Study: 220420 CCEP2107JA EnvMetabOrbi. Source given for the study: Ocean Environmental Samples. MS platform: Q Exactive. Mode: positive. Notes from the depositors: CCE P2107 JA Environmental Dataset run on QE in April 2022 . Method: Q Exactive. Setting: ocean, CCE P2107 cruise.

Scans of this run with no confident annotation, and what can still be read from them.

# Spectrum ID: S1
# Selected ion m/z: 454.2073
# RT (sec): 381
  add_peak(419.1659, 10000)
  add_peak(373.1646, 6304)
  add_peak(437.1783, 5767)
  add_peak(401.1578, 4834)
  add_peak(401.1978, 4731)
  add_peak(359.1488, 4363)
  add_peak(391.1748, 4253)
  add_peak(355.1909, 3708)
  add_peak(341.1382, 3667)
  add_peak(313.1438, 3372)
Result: C22H32NO9+; most likely C22H28O9 as [M+NH4]+. No structure assigned.
Peaks: m/z 313.1438 C19H21O4+; m/z 341.1382 C20H21O5+; m/z 359.1488 C20H23O6+ (C2H9NO3 lost); m/z 373.1646 C21H25O6+ (CH7NO3 lost); m/z 391.1748 C21H27O7+ (CH5NO2 lost)

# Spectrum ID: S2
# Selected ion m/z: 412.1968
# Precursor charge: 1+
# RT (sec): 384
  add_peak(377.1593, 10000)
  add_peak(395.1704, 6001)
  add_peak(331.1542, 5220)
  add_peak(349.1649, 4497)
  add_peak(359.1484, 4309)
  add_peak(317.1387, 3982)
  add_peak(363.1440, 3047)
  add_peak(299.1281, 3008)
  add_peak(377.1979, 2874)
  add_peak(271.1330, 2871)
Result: C20H30NO8+; most likely C20H26O8 as [M+NH4]+. No structure assigned. A better scan would help confirm this.
Peaks: m/z 271.1330 C17H19O3+; m/z 299.1281 C18H19O4+; m/z 317.1387 C18H21O5+ (C2H9NO3 lost); m/z 331.1542 C19H23O5+ (CH7NO3 lost); m/z 349.1649 C19H25O6+ (CH5NO2 lost); m/z 359.1484 C20H23O6+ (2 H2O + NH3 lost); m/z 363.1440 C19H23O7+ (CH7NO lost); m/z 377.1593 C20H25O7+ (H2O + NH3 lost); m/z 395.1704 C20H27O8+ (NH3 lost)

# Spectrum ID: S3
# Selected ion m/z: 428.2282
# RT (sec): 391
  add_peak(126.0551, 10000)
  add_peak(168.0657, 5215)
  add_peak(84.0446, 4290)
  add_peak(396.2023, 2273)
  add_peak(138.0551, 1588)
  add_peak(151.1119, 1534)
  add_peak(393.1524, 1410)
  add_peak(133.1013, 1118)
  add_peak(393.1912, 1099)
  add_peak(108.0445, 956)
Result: Ion formula probably C21H34NO8+.
Peaks: m/z 151.1119 C10H15O+; m/z 168.0657 C8H10NO3+; m/z 393.1912 C21H29O7+ (H2O + NH3 lost); m/z 396.2023 C20H30NO7+ (CH4O lost)

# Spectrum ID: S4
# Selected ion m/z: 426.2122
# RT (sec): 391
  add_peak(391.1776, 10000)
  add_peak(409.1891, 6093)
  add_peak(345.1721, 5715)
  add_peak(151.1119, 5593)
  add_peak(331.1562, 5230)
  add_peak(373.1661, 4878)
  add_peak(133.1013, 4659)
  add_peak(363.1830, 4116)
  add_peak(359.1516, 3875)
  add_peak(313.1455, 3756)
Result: Ion formula C21H32NO8+; adduct and structure open. A better scan would help confirm this.

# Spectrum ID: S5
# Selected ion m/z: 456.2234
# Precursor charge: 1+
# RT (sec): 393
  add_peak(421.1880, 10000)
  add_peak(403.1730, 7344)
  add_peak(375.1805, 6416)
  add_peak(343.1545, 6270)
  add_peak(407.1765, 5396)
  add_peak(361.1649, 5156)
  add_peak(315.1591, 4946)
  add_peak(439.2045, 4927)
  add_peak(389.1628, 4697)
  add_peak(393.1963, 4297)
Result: C22H34NO9+; most likely C22H30O9 as [M+NH4]+. No structure assigned.
Peaks: m/z 315.1591 C19H23O4+; m/z 343.1545 C20H23O5+; m/z 361.1649 C20H25O6+ (C2H9NO3 lost); m/z 375.1805 C21H27O6+ (CH7NO3 lost)

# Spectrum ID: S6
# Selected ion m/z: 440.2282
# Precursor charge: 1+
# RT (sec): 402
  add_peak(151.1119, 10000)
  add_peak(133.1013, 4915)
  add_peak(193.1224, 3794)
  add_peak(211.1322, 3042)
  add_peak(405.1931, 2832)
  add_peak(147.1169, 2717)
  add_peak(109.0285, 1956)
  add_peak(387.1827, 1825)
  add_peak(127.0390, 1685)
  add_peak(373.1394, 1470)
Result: C22H34NO8+; most likely C22H30O8 as [M+NH4]+. No structure assigned.
Peaks: m/z 109.0285 C6H5O2+; m/z 127.0390 C6H7O3+; m/z 147.1169 C11H15+; m/z 151.1119 C10H15O+; m/z 193.1224 C12H17O2+; m/z 211.1322 C12H19O3+

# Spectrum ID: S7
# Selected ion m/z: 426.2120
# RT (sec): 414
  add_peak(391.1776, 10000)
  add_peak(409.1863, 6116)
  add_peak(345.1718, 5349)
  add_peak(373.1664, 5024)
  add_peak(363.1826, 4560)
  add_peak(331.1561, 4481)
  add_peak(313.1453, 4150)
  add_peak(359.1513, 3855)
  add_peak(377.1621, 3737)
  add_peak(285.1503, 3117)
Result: Ion formula C21H32NO8+; adduct and structure open. A better scan would help confirm this.

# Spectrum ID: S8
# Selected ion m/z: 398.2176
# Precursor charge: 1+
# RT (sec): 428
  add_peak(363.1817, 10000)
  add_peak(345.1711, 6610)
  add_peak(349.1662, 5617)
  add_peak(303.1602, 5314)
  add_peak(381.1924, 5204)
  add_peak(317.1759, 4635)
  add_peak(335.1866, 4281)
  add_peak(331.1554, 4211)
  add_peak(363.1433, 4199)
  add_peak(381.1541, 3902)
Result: C20H32NO7+; most likely C20H28O7 as [M+NH4]+. No structure assigned.
Peaks: m/z 303.1602 C18H23O4+ (C2H9NO3 lost); m/z 317.1759 C19H25O4+ (CH7NO3 lost); m/z 335.1866 C19H27O5+ (CH5NO2 lost)

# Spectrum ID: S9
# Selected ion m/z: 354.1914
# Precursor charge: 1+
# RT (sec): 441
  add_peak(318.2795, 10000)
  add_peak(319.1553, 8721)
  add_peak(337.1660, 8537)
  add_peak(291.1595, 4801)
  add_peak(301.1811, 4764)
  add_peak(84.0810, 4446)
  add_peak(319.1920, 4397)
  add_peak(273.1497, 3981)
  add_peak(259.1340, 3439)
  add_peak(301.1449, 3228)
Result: Ion formula C18H28NO6+; adduct and structure open.
Peaks: m/z 259.1340 C16H19O3+ (C2H9NO3 lost); m/z 273.1497 C17H21O3+ (CH7NO3 lost); m/z 291.1595 C17H23O4+ (CH5NO2 lost); m/z 319.1553 C18H23O5+ (H2O + NH3 lost)

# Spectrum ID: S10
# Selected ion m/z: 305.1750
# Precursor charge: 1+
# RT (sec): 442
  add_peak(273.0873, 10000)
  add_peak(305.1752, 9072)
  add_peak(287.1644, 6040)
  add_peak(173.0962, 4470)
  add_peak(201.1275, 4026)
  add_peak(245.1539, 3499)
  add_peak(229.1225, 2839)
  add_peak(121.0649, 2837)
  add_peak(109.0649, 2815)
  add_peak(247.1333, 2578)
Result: Ion formula C18H25O4+; adduct and structure open.
Peaks: m/z 109.0649 C7H9O+; m/z 121.0649 C8H9O+; m/z 173.0962 C12H13O+; m/z 201.1275 C14H17O+; m/z 229.1225 C15H17O2+ (C3H8O2 lost); m/z 245.1539 C16H21O2+ (C2H4O2 lost); m/z 247.1333 C15H19O3+ (C3H6O lost); m/z 287.1644 C18H23O3+ (H2O lost); m/z 305.1752 C18H25O4+ (precursor)

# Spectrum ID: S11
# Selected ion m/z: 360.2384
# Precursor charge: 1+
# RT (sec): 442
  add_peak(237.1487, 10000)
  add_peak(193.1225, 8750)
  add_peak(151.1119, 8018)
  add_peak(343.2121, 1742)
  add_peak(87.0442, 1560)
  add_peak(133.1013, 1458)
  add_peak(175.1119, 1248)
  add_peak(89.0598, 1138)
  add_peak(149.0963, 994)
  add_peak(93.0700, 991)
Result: Ion formula probably C18H34NO6+.
Peaks: m/z 87.0442 C4H7O2+; m/z 89.0598 C4H9O2+; m/z 93.0700 C7H9+; m/z 151.1119 C10H15O+; m/z 175.1119 C12H15O+; m/z 193.1225 C12H17O2+; m/z 343.2121 C18H31O6+ (NH3 lost)

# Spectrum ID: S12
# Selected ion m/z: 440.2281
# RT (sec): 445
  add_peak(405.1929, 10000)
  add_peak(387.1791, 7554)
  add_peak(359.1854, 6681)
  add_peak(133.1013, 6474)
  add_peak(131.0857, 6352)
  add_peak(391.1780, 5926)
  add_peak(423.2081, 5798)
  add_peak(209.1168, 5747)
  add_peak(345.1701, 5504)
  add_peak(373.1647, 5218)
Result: Ion formula C22H34NO8+; adduct and structure open.
Peaks: m/z 209.1168 C12H17O3+; m/z 345.1701 C20H25O5+ (C2H9NO3 lost); m/z 359.1854 C21H27O5+ (CH7NO3 lost); m/z 373.1647 C21H25O6+ (CH9NO2 lost)

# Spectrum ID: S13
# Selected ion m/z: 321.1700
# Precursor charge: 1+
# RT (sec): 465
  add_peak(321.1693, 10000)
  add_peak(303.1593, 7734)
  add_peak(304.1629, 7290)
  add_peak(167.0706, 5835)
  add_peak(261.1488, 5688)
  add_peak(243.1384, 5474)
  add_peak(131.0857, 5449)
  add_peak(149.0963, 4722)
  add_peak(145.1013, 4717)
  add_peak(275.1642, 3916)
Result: C18H25O5+; most likely C18H24O5 as [M+H]+. No structure assigned.
Peaks: m/z 167.0706 C9H11O3+; m/z 243.1384 C16H19O2+ (C2H6O3 lost); m/z 261.1488 C16H21O3+ (C2H4O2 lost); m/z 275.1642 C17H23O3+ (CH2O2 lost); m/z 303.1593 C18H23O4+ (H2O lost); m/z 321.1693 C18H25O5+ (precursor)

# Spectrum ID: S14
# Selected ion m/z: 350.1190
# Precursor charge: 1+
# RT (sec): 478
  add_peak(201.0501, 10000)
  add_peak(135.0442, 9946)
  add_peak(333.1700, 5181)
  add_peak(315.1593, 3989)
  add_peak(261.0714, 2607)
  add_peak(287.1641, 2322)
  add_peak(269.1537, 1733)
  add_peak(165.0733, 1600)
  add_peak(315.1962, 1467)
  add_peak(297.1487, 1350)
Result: Unknown.

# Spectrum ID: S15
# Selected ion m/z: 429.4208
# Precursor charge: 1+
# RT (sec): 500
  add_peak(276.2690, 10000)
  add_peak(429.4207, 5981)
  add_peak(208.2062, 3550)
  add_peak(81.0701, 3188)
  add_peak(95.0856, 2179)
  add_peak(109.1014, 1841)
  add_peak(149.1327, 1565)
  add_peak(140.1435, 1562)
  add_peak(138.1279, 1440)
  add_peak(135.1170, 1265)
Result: Tentatively CC(C)=CCNCCCCN(CC=C(C)C)CC1C(C)=CCC2C(C)(C)CCCC12C or a related isomer (C29H52N2, [M+H]+).
Candidates for C29H52N2 [M+H]+, with the chance of each: 19% CC(C)=CCNCCCCN(CC=C(C)C)CC1C(C)=CCC2C(C)(C)CCCC12C; 10% CC(C)=CCCC(C)=CCCC(C)=CCNCCCCNCC=C(C)CCC=C(C)C (in silico); 71% something else
Peaks: m/z 81.0701 C6H9+; m/z 95.0856 C7H11+; m/z 109.1014 C8H13+; m/z 135.1170 C10H15+; m/z 138.1279 C9H16N+; m/z 140.1435 C9H18N+; m/z 149.1327 C11H17+; m/z 208.2062 C14H26N+; m/z 276.2690 C19H34N+; m/z 429.4207 C29H53N2+ (precursor)

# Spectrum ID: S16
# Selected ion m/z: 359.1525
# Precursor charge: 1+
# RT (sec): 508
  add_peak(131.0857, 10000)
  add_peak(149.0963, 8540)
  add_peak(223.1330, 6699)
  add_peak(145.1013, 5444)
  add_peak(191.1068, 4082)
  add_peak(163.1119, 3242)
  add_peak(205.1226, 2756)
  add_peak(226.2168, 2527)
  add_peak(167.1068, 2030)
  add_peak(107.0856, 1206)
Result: C17H27O6S+; most likely C17H26O6S as [M+H]+. No structure assigned.
Peaks: m/z 107.0856 C8H11+; m/z 163.1119 C11H15O+; m/z 167.1068 C10H15O2+; m/z 191.1068 C12H15O2+; m/z 205.1226 C13H17O2+; m/z 223.1330 C13H19O3+

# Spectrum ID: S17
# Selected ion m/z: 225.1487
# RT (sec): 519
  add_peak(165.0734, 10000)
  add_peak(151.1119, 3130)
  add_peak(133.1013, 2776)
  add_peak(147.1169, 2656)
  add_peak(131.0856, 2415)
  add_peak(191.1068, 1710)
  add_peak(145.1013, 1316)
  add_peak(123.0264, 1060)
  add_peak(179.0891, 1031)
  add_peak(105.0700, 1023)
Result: Ion formula C13H21O3+; adduct and structure open. Another ion of the same compound would help confirm this.
Peaks: m/z 105.0700 C8H9+; m/z 147.1169 C11H15+ (C2H6O3 lost); m/z 151.1119 C10H15O+ (C3H6O2 lost); m/z 191.1068 C12H15O2+ (CH6O lost)

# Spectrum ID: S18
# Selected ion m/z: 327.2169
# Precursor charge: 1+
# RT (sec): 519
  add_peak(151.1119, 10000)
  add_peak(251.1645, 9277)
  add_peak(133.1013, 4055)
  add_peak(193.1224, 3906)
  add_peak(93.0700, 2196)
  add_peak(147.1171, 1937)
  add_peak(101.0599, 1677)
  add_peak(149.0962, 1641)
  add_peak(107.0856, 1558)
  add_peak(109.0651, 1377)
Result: C18H31O5+; most likely C18H30O5 as [M+H]+. No structure assigned.
Peaks: m/z 93.0700 C7H9+; m/z 101.0599 C5H9O2+; m/z 107.0856 C8H11+; m/z 109.0651 C7H9O+; m/z 147.1171 C11H15+; m/z 151.1119 C10H15O+; m/z 193.1224 C12H17O2+; m/z 251.1645 C15H23O3+ (C3H8O2 lost)

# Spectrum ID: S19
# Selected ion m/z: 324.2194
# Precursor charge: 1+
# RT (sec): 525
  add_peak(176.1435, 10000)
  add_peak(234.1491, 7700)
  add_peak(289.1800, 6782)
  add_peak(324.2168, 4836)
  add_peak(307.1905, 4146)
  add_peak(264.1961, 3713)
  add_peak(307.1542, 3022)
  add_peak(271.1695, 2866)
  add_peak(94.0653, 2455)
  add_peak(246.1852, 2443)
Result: Ion formula probably C18H30NO4+.
Peaks: m/z 94.0653 C6H8N+; m/z 176.1435 C12H18N+; m/z 234.1491 C14H20NO2+ (C4H10O2 lost); m/z 246.1852 C16H24NO+ (C2H6O3 lost); m/z 264.1961 C16H26NO2+ (C2H4O2 lost); m/z 271.1695 C18H23O2+ (2 H2O + NH3 lost); m/z 289.1800 C18H25O3+ (H2O + NH3 lost); m/z 307.1905 C18H27O4+ (NH3 lost); m/z 324.2168 C18H30NO4+ (precursor)

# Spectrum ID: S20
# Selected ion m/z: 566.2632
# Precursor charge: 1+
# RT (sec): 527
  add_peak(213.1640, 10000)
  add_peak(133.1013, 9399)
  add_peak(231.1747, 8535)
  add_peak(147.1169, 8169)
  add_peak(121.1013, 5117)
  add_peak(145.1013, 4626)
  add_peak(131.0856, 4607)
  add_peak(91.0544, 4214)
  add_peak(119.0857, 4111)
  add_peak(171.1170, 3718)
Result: A weak lead: SQMG 16:4, C25H40O11S, [M+NH4]+.
Peaks: m/z 91.0544 C7H7+; m/z 119.0857 C9H11+; m/z 147.1169 C11H15+; m/z 171.1170 C13H15+; m/z 213.1640 C16H21+; m/z 231.1747 C16H23O+

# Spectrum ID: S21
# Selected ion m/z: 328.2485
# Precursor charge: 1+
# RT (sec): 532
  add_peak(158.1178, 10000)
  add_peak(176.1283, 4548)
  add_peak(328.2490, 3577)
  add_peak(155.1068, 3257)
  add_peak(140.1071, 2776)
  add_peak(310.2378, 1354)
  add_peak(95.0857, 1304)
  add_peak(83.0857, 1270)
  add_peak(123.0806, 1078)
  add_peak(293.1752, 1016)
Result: [M+H]+ of C18H33NO4; probably CC(C)CC1NC(=O)CCCCCCCC(C)OC(=O)CC1O or a near isomer.
Peaks: m/z 83.0857 C6H11+; m/z 95.0857 C7H11+; m/z 123.0806 C8H11O+; m/z 140.1071 C8H14NO+; m/z 155.1068 C9H15O2+; m/z 158.1178 C8H16NO2+; m/z 176.1283 C8H18NO3+; m/z 310.2378 C18H32NO3+ (H2O lost); m/z 328.2490 C18H34NO4+ (precursor)

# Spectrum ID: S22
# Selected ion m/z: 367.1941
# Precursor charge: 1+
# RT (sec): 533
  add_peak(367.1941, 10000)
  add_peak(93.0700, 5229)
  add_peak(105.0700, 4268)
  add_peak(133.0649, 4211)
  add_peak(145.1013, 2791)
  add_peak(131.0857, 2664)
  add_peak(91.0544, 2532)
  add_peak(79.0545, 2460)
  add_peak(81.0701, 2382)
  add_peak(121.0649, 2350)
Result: Tentative formulas, best first: C20H31O4S+, score 0.89; C23H28ClN2+, score 0.09. If right, neutral C20H30O4S, [M+H]+. Under C20H31O4S+: main product ions: 133.0649 C9H9O+, 121.0649 C8H9O+, 105.0700 C8H9+, 93.0700 C7H9+, 91.0544 C7H7+, 81.0701 C6H9+, 79.0545 C6H7+.

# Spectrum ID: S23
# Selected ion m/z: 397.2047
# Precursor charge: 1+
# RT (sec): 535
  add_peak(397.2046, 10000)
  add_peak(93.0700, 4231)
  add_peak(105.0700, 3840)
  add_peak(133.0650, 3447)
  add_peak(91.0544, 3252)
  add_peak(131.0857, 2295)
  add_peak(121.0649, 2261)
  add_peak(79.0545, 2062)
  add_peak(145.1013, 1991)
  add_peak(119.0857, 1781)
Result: Tentative formulas, best first: C21H33O5S+, score 0.90. Under C21H33O5S+: main product ions: 133.0650 C9H9O+, 121.0649 C8H9O+, 119.0857 C9H11+, 105.0700 C8H9+, 93.0700 C7H9+, 91.0544 C7H7+, 79.0545 C6H7+.

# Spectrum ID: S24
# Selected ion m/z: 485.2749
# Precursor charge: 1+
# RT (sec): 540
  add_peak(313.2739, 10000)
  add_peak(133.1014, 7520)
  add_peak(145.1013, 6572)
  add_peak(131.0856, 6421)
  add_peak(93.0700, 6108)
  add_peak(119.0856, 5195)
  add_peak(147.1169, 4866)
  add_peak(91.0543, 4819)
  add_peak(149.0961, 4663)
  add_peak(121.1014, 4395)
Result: A weak lead: MGMG 16:4, C25H40O9, [M+H]+. A better scan would help confirm this.
Peaks: m/z 91.0543 C7H7+; m/z 93.0700 C7H9+; m/z 119.0856 C9H11+; m/z 147.1169 C11H15+; m/z 313.2739 C19H37O3+

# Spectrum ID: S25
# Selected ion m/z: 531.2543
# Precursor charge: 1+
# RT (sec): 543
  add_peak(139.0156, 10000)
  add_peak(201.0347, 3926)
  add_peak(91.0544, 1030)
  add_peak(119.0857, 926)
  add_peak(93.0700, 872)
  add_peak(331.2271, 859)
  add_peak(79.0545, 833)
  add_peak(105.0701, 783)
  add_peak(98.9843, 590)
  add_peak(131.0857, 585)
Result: Tentative formulas, best first: C26H44O7PS+, score 0.10. Low-mass fragments fit 119.0857 C9H11+, 105.0701 C8H9+, 93.0700 C7H9+, 91.0544 C7H7+, 79.0545 C6H7+.

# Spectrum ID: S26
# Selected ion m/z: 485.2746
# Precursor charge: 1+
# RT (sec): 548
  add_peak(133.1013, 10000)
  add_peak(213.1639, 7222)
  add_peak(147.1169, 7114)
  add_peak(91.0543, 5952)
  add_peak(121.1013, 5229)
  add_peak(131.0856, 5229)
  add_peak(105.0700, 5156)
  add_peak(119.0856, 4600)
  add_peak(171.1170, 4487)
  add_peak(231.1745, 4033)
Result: A weak lead: MGMG 16:4, C25H40O9, [M+H]+.
Peaks: m/z 91.0543 C7H7+; m/z 105.0700 C8H9+; m/z 119.0856 C9H11+; m/z 147.1169 C11H15+; m/z 171.1170 C13H15+; m/z 213.1639 C16H21+; m/z 231.1745 C16H23O+

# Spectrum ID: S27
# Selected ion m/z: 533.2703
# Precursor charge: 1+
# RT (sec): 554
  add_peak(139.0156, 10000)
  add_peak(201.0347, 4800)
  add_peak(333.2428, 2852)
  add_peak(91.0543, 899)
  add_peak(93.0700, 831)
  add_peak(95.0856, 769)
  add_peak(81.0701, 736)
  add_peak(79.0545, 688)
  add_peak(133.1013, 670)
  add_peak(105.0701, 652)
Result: Tentative formulas, best first: C26H46O7PS+, score 0.10. Low-mass fragments fit 105.0701 C8H9+, 95.0856 C7H11+, 93.0700 C7H9+, 91.0543 C7H7+, 81.0701 C6H9+, 79.0545 C6H7+.

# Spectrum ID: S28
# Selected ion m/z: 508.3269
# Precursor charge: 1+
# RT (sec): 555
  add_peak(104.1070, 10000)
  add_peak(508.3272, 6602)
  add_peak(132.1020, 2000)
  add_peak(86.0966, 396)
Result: [M+H]+ of C28H45NO7; probably CCC=CCC=CCC=CCC=CCC=CCC(=O)OCC(O)COC(OCC[N+](C)(C)C)C(=O)[O-] or a near isomer.
Candidates for C28H45NO7 [M+H]+, with the chance of each: 71% CCC=CCC=CCC=CCC=CCC=CCC(=O)OCC(O)COC(OCC[N+](C)(C)C)C(=O)[O-]; 29% something else
Peaks: m/z 104.1070 C5H14NO+; m/z 132.1020 C6H14NO2+; m/z 508.3272 C28H46NO7+ (precursor)

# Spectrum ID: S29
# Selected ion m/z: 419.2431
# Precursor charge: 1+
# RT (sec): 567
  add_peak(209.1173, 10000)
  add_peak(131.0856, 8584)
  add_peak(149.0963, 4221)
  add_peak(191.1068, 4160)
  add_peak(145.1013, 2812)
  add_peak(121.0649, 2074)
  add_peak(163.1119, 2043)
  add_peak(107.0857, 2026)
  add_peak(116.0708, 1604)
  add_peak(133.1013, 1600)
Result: C24H35O6+; most likely C24H34O6 as [M+H]+. No structure assigned.
Peaks: m/z 107.0857 C8H11+; m/z 121.0649 C8H9O+; m/z 163.1119 C11H15O+; m/z 191.1068 C12H15O2+; m/z 209.1173 C12H17O3+

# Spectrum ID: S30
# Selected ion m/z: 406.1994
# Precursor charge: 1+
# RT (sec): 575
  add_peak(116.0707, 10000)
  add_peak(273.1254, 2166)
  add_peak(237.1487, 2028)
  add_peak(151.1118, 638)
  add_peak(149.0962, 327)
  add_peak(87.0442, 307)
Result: Tentative formulas, best first: C18H33NO7P+, score 0.30. Low-mass fragments fit 151.1118 C10H15O+, 116.0707 C5H10NO2+.
